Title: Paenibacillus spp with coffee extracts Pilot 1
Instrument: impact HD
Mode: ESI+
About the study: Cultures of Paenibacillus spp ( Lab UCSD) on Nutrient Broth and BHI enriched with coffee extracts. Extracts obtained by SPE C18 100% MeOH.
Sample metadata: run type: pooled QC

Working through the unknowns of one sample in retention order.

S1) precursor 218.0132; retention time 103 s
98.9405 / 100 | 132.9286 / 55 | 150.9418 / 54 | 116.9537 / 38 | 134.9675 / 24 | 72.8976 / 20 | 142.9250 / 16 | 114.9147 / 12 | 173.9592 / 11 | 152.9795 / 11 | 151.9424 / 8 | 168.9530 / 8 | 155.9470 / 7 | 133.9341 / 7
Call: Likely inorganic or metal-containing ion.

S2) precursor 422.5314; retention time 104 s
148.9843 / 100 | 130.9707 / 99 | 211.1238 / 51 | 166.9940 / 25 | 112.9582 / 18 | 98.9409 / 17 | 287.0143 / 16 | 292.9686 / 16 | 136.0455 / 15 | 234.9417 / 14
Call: Likely inorganic or metal-containing ion. A better scan would help confirm this.

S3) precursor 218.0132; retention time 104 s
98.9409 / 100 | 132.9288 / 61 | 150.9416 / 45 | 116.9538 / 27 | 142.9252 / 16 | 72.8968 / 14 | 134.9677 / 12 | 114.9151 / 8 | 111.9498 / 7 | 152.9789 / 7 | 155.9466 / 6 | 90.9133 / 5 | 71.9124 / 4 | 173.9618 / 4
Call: Likely inorganic or metal-containing ion.

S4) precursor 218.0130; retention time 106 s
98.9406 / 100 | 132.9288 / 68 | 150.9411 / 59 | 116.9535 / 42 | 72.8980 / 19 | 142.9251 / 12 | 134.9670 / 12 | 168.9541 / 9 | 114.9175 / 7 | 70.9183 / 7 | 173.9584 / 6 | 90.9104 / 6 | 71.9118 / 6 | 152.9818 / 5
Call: Likely inorganic or metal-containing ion.

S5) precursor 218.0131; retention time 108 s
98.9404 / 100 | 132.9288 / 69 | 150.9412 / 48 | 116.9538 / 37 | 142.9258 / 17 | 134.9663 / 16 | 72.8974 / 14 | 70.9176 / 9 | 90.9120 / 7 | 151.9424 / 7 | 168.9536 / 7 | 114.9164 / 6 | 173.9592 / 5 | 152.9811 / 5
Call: Likely inorganic or metal-containing ion.

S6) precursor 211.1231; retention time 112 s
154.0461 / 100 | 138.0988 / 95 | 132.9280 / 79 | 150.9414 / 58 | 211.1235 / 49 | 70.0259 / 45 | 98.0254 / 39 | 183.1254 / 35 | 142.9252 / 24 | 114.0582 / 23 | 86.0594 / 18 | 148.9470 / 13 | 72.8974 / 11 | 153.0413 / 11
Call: Formula: undetermined. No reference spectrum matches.

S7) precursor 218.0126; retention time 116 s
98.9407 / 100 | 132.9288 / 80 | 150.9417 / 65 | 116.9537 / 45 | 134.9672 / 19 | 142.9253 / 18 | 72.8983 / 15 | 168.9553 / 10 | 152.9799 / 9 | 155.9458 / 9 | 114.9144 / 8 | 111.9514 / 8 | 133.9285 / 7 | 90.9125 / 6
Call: Likely inorganic or metal-containing ion.

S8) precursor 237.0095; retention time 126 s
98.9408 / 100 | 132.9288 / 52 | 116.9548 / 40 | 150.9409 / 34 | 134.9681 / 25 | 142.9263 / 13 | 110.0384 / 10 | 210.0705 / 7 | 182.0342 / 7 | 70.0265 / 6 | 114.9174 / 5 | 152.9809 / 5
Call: Likely inorganic or metal-containing ion.

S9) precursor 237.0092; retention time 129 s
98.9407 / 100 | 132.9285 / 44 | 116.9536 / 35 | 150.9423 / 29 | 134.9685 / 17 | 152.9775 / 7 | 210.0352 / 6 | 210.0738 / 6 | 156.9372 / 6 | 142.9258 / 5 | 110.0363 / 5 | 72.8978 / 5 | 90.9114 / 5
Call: Likely inorganic or metal-containing ion.

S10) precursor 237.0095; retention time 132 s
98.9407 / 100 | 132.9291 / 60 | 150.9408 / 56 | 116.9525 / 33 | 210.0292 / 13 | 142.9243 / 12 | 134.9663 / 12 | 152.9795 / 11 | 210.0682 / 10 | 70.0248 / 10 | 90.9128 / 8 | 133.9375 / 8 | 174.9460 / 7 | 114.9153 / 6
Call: Likely inorganic or metal-containing ion.

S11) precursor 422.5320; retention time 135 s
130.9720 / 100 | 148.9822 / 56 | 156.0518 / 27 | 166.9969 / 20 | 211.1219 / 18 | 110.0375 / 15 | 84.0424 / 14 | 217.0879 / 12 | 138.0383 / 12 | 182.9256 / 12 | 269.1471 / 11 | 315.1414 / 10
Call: Likely inorganic or metal-containing ion.

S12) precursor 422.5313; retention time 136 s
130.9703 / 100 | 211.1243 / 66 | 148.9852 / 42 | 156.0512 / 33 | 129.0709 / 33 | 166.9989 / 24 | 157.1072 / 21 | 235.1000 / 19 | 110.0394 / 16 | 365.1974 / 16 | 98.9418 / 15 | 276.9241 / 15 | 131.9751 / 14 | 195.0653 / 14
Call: Likely inorganic or metal-containing ion. A better scan would help confirm this.

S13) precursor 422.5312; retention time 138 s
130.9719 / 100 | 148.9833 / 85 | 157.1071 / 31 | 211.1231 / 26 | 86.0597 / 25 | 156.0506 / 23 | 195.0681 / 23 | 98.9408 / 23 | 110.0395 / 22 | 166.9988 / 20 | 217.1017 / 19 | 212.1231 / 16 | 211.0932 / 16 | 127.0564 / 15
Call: Likely inorganic or metal-containing ion. A better scan would help confirm this.

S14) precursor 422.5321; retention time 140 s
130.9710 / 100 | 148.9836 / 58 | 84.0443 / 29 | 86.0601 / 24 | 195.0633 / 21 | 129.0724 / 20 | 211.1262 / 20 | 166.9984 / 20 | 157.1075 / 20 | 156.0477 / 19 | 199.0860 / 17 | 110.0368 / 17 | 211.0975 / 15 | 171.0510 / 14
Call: Likely inorganic or metal-containing ion. A better scan would help confirm this.

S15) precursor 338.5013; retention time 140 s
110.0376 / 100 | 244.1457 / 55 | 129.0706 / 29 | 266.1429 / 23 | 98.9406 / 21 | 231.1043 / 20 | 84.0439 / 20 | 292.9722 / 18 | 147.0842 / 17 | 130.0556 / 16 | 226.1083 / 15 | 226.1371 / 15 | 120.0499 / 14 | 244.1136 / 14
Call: Low-mass fragments fit 129.0706 C10H9+, 84.0439 C4H6NO+. Formula: undetermined. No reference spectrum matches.

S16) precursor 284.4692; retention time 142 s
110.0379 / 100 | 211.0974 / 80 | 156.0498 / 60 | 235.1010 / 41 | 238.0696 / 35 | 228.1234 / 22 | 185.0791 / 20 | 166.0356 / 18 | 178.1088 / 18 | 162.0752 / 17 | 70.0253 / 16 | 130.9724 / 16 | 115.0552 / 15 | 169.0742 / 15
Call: Formula: undetermined. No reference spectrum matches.

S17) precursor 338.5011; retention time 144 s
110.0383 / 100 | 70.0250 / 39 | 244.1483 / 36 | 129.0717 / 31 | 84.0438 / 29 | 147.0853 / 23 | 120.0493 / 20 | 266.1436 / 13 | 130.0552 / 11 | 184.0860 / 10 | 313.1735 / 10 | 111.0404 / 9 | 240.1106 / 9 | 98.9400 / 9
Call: Low-mass fragments fit 84.0438 C4H6NO+. Formula: undetermined. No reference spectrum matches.

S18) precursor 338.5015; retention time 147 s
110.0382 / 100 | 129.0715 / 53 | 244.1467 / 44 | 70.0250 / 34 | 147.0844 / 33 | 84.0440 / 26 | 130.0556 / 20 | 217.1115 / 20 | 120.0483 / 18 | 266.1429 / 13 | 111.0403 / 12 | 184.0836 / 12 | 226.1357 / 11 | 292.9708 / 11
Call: Low-mass fragments fit 84.0440 C4H6NO+. Formula: undetermined. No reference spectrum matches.

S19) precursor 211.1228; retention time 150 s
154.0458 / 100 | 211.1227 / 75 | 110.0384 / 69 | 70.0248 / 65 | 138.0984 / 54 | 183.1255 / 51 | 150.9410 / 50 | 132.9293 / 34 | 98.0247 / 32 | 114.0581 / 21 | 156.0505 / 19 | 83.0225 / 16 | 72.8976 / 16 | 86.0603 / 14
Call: Formula: undetermined. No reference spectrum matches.

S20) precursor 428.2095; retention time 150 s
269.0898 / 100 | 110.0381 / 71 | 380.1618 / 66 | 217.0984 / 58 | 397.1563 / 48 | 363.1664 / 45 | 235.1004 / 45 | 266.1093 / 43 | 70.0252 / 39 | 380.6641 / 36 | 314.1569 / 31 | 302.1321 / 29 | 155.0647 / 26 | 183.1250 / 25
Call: Probably not a sample metabolite as such: calcium adduct ion, CaC17H39NO6Cl+.

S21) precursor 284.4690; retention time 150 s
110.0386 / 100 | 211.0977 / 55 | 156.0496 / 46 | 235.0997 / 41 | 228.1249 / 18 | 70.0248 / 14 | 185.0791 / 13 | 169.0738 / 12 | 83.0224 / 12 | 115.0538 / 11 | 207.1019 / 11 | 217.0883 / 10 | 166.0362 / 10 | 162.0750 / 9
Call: Formula: undetermined. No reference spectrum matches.

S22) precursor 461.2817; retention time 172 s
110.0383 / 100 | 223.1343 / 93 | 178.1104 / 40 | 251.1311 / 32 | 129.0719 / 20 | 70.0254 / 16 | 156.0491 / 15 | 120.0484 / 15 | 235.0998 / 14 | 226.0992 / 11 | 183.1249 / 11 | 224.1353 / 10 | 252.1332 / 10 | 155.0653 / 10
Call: Formula: undetermined. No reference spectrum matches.

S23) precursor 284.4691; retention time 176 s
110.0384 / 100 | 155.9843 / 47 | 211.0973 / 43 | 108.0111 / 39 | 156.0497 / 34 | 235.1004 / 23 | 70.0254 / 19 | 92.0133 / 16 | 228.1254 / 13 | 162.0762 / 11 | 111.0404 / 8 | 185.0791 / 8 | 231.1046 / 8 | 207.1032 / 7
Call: Formula: undetermined. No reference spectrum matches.

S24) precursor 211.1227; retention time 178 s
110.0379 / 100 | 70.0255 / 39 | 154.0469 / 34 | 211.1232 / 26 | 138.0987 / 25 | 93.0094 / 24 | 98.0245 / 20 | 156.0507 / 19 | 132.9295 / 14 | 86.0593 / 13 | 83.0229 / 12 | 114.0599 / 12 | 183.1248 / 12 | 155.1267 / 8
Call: Formula: undetermined. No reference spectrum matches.

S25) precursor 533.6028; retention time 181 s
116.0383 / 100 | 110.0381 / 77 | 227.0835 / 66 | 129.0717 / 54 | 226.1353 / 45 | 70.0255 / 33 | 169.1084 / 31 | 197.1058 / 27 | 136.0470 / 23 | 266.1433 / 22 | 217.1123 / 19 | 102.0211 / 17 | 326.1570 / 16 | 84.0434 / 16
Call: Low-mass fragments fit 169.1084 C7H13N4O+. Formula: undetermined. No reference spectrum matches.

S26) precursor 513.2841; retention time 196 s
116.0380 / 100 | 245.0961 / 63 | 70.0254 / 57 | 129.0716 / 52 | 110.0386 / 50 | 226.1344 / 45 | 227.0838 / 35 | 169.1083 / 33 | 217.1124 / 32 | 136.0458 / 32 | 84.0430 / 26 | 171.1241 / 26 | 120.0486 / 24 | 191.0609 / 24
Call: Low-mass fragments fit 169.1083 C7H13N4O+. Formula: undetermined. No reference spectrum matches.

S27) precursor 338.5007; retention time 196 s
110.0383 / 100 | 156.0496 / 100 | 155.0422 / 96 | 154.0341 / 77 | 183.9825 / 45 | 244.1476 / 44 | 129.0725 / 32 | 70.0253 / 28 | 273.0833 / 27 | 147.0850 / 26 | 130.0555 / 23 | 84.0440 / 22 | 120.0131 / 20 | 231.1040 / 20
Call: Low-mass fragments fit 84.0440 C4H6NO+. Formula: undetermined. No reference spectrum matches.

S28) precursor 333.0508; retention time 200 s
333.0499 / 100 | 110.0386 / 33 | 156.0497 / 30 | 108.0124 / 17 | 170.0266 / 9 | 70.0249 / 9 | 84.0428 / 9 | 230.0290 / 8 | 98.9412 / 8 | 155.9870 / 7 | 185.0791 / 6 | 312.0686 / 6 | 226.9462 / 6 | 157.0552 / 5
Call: Likely inorganic or metal-containing ion. A better scan would help confirm this.

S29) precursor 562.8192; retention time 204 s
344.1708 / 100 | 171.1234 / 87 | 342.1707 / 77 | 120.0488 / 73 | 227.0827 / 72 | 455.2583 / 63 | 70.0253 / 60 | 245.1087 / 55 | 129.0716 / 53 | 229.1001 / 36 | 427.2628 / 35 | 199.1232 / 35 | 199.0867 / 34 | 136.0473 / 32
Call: Low-mass fragments fit 171.1234 C7H15N4O+. Formula: undetermined. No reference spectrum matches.
